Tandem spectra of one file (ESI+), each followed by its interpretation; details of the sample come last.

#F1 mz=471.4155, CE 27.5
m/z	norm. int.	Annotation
256.263	100	C16H34NO+
471.416	97	precursor
88.076	22	C4H10NO+
242.175	19	C13H24NO3+
102.092	18	C5H12NO+
198.149	9	C11H20NO2+
70.066	8	C4H8N+
135.117	8	C10H15+
152.144	7	C10H18N+
57.071	5	C4H9+
274.275	4	C16H36NO2+
153.127	3
224.165	3
69.071	3
225.148	3
Annotation?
Tentative composition C27H55N2O4+.

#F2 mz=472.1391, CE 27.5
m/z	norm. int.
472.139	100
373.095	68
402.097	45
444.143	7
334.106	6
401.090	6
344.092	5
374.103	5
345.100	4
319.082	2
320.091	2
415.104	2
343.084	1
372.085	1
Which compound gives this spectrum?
Formula candidates: C27H22NO7+, score 0.83. Assuming C27H22NO7+: fragment formulas: 444.143 C26H22NO6+, 402.097 C23H16NO6+, 374.103 C22H16NO5+, 344.092 C21H14NO4+, 334.106 C20H16NO4+. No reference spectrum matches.

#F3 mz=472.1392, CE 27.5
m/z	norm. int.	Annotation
472.139	100	precursor
456.108	42	C26H18NO7+ loss of CH4
428.112	10	C25H18NO6+ loss of C2H4O
457.115	8	C26H19NO7+•
336.123	4	C20H18NO4+
427.108	4
442.092	4	C25H16NO7+ loss of C2H6
320.091	3	C19H14NO4+
334.108	3	C20H16NO4+
137.024	2	C7H5O3+
319.084	2
292.097	1
444.143	1
Best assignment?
Likely formula C27H22NO7 ([M]+, ion C27H22NO7+). Class: Protoberberine alkaloids and derivatives.

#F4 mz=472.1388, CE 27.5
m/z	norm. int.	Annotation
472.139	100	precursor
456.107	34	C26H18NO7+ loss of CH4
336.123	15	C20H18NO4+
428.113	9	C25H18NO6+ loss of C2H4O
320.088	8	C16H16O7+•
335.110	8
457.116	8	C26H19NO7+•
334.106	5	C20H16NO4+
322.106	4
426.095	4
58.066	4	C3H8N+
319.081	4	C16H15O7+
321.098	4
442.092	4	C25H16NO7+ loss of C2H6
307.083	3
292.095	2
427.106	2
291.087	2	C15H15O6+
306.076	1
318.076	1
273.122	1
308.128	1
What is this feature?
Likely formula C27H22NO7 ([M]+, ion C27H22NO7+). Class: Protoberberine alkaloids and derivatives.

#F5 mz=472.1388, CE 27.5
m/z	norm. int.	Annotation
472.139	100	precursor
456.107	34	C26H18NO7+ loss of CH4
336.123	15	C20H18NO4+
428.113	9	C25H18NO6+ loss of C2H4O
320.088	8	C16H16O7+•
335.110	8
457.116	8	C26H19NO7+•
334.106	5	C20H16NO4+
322.106	4
426.095	4
58.066	4	C3H8N+
319.081	4	C16H15O7+
321.098	4
442.092	4	C25H16NO7+ loss of C2H6
307.083	3
292.095	2
427.106	2
291.087	2	C15H15O6+
306.076	1
318.076	1
273.122	1
308.128	1
Which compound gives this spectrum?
Likely formula C27H22NO7 ([M]+, ion C27H22NO7+). Class: Protoberberine alkaloids and derivatives.

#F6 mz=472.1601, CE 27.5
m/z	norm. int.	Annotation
310.107	100	C18H16NO4+
472.160	28	precursor
295.084	11	C17H13NO4+•
Best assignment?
Likely formula C24H25NO9 ([M+H]+, ion C24H26NO9+).

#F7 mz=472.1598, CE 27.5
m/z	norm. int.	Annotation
310.107	100	C18H16NO4+
472.161	26	precursor
295.084	11	C17H13NO4+•
207.065	3
Which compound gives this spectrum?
Likely formula C24H25NO9 ([M+H]+, ion C24H26NO9+).

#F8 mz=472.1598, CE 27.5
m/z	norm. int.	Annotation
310.107	100	C18H16NO4+
472.161	26	precursor
295.084	11	C17H13NO4+•
207.065	3
Annotation?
Likely formula C24H25NO9 ([M+H]+, ion C24H26NO9+).

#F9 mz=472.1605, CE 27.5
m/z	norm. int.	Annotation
310.107	100	C18H16NO4+
472.160	26	precursor
295.084	12	C17H13NO4+•
207.065	2
58.066	2
What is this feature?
Likely formula C24H25NO9 ([M+H]+, ion C24H26NO9+).

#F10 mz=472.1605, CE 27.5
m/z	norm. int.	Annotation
310.107	100	C18H16NO4+
472.160	26	precursor
295.084	12	C17H13NO4+•
207.065	2
58.066	2
What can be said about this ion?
Likely formula C24H25NO9 ([M+H]+, ion C24H26NO9+).

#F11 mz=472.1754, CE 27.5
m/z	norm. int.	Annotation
318.076	100	C19H12NO4+
472.175	58	precursor
320.092	9	C19H14NO4+
290.081	6	C18H12NO3+
Annotation?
Tentative composition C28H26NO6+.

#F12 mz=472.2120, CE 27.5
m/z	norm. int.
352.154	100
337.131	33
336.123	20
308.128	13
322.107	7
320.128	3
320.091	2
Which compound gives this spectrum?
Formula candidates: C29H30NO5+, score 0.86. Top candidate: [M+H]+ of C29H29NO5. Assuming C29H30NO5+: assigned ions: 352.154 C21H22NO4+, 336.123 C20H18NO4+, 322.107 C19H16NO4+, 308.128 C19H18NO3+. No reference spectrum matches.

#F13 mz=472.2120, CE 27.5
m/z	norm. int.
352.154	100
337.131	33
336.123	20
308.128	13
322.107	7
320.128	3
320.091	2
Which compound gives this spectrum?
Formula candidates: C29H30NO5+, score 0.86. Top candidate: [M+H]+ of C29H29NO5. Assuming C29H30NO5+: assigned ions: 352.154 C21H22NO4+, 336.123 C20H18NO4+, 322.107 C19H16NO4+, 308.128 C19H18NO3+. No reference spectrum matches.

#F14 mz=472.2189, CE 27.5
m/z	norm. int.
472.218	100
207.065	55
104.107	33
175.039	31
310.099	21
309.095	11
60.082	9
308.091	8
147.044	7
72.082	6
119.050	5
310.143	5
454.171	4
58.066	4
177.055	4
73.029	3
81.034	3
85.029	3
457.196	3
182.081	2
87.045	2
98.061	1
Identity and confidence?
Small ions: 104.107 C5H14NO+, 85.029 C4H5O2+, 73.029 C3H5O2+. Commonly read as 104.107 (choline), though other structures fit. Formula: undetermined. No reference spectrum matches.

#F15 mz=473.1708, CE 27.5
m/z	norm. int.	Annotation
473.170	100	precursor
428.112	30	C25H18NO6+ loss of C2H7N
136.076	22	C8H10NO+
58.066	11	C3H8N+
442.127	10	C26H20NO6+ loss of CH5N
311.107	5	C22H15O2+
445.175	4	C26H25N2O5+ loss of CO
110.072	3
296.090	3
309.113	3	C19H17O4+
86.097	3	C5H12N+
400.117	1	C24H18NO5+ loss of C3H7NO
70.066	1
84.081	1
292.130	1
456.143	1
414.135	1
129.102	1
310.109	1
Best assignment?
Tentative composition C27H25N2O6+.

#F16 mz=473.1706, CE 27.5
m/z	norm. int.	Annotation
336.123	100	C20H18NO4+
321.099	33	C19H15NO4+•
473.170	26	precursor
320.091	14	C19H14NO4+
292.096	12	C18H14NO3+
457.139	6	C26H21N2O6+ loss of CH4
306.075	4
149.060	3
443.122	2
429.144	2
458.147	2
Which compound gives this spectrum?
Tentative composition C27H25N2O6+.

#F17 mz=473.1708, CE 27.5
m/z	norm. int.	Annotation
473.170	100	precursor
428.112	30	C25H18NO6+ loss of C2H7N
136.076	22	C8H10NO+
58.066	11	C3H8N+
442.127	10	C26H20NO6+ loss of CH5N
311.107	5	C22H15O2+
445.175	4	C26H25N2O5+ loss of CO
110.072	3
296.090	3
309.113	3	C19H17O4+
86.097	3	C5H12N+
400.117	1	C24H18NO5+ loss of C3H7NO
70.066	1
84.081	1
292.130	1
456.143	1
414.135	1
129.102	1
310.109	1
Which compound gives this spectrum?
Tentative composition C27H25N2O6+.

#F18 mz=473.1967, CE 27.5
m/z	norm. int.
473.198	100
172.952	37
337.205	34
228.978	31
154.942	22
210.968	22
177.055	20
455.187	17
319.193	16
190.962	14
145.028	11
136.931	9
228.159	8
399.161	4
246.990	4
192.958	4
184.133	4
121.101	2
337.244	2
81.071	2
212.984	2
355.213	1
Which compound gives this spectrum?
Mass differences fit H2O to 455.187. Small ions: 121.101 C9H13+. Formula candidates: C23H35Cl2N2O4+, score 0.16. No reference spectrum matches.

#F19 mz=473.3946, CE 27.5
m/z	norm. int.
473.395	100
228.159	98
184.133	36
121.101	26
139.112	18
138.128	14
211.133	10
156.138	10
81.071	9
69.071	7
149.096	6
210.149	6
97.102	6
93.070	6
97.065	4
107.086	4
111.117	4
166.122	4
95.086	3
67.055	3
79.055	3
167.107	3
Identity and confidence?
Formula candidates: C26H53N2O5+, score 0.65. Assuming C26H53N2O5+: assigned ions: 228.159 C12H22NO3+, 211.133 C12H19O3+, 210.149 C12H20NO2+, 184.133 C10H18NO2+, 156.138 C9H18NO+, 149.096 C10H13O+, 139.112 C9H15O+, 138.128 C9H16N+, 121.101 C9H13+, 111.117 C8H15+, 107.086 C8H11+, 97.102 C7H13+, 97.065 C6H9O+, 93.070 C7H9+, 81.071 C6H9+, 69.071 C5H9+. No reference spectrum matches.

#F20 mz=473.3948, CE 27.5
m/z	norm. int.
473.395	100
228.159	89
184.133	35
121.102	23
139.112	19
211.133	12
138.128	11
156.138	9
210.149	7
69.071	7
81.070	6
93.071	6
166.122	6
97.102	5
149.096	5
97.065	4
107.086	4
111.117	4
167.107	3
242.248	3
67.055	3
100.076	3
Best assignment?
Formula candidates: C26H53N2O5+, score 0.65. Assuming C26H53N2O5+: fragment formulas: 228.159 C12H22NO3+, 211.133 C12H19O3+, 210.149 C12H20NO2+, 184.133 C10H18NO2+, 166.122 C10H16NO+, 156.138 C9H18NO+, 149.096 C10H13O+, 139.112 C9H15O+, 138.128 C9H16N+, 121.102 C9H13+, 107.086 C8H11+, 97.102 C7H13+, 97.065 C6H9O+, 93.071 C7H9+, 81.070 C6H9+, 69.071 C5H9+. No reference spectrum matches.

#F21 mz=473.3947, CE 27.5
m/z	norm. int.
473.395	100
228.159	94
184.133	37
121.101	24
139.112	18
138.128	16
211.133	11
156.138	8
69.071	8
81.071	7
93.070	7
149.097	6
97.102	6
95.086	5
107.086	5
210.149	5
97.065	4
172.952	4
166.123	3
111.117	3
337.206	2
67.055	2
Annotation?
Formula candidates: C26H53N2O5+, score 0.65. Assuming C26H53N2O5+: assigned ions: 228.159 C12H22NO3+, 211.133 C12H19O3+, 210.149 C12H20NO2+, 184.133 C10H18NO2+, 156.138 C9H18NO+, 149.097 C10H13O+, 139.112 C9H15O+, 138.128 C9H16N+, 121.101 C9H13+, 107.086 C8H11+, 97.102 C7H13+, 97.065 C6H9O+, 95.086 C7H11+, 93.070 C7H9+, 81.071 C6H9+, 69.071 C5H9+. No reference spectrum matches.

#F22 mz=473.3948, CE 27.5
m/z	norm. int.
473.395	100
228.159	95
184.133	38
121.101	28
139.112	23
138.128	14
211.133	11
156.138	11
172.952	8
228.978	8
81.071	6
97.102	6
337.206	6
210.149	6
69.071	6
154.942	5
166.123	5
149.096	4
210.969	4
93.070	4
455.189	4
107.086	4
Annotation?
Small ions: 156.138 C9H18NO+, 139.112 C9H15O+, 138.128 C9H16N+, 121.101 C9H13+, 97.102 C7H13+. Formula candidates: C26H53N2O5+, score 0.45. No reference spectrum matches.

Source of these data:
Organism listed for the study: Coptis chinensis
MS platform: Q Exactive
Title: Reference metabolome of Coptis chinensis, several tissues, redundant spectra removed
